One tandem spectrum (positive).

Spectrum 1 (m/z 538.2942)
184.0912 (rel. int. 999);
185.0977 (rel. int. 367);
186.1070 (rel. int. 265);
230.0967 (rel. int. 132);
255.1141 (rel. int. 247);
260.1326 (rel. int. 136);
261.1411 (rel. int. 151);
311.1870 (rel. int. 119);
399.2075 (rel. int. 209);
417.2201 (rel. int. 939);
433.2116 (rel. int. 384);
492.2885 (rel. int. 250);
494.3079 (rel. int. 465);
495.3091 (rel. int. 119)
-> Precursor loses CO2 to 494.3079, CH2O2 to 492.2885. Ranked ion formulas (unconfirmed): C27H44N3O6S+ 0.34. Eluted at 245 s.

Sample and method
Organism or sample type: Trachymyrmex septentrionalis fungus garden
MS platform: maXis
Method: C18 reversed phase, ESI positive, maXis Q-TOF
Extract: dichloromethane:methanol 2:1
Material: fungus garden
Project: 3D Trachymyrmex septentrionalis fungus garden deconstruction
